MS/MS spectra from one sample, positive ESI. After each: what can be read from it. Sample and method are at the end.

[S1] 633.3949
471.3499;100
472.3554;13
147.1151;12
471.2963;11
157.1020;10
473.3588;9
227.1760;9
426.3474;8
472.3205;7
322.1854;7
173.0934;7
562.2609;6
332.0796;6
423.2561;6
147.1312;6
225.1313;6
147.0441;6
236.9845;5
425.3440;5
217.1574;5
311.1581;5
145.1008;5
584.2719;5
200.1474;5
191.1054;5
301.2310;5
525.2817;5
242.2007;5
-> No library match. No formula scored well. Fragments with one fitting formula: 157.1020 C12H13+, 145.1008 C11H13+. It comes off at 301 s.

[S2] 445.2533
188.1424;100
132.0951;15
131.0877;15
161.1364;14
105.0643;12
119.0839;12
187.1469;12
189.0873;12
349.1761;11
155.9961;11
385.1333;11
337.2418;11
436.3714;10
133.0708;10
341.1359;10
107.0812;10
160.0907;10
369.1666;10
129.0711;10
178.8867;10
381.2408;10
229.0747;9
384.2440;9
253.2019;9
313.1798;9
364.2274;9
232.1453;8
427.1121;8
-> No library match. No formula scored well. Fragments with one fitting formula: 129.0711 C10H9+, 107.0812 C3H11N2O2+. It comes off at 304 s.

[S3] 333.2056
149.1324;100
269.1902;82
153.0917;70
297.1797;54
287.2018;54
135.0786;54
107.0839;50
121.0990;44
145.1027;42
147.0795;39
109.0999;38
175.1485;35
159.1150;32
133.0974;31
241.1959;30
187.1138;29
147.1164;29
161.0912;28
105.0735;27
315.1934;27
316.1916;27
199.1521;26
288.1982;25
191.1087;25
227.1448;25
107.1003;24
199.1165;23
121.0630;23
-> Likely formula C20H28O4 ([M+H]+, ion C20H29O4+). Some main peaks are unassigned, so the spectrum may be mixed. It comes off at 305 s.

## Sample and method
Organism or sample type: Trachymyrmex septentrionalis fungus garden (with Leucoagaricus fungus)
Instrument: maXis
Method: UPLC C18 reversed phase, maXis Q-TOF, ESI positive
Extract: dichloromethane-methanol 2:1
Health: healthy
Material: fungus garden
Setting: Florida (colony collection site)
Latitude and longitude as deposited: 30.48 N, 84.38 W
Study: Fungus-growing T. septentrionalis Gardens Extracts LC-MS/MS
Tags: Trachymyrmex septentrionalis
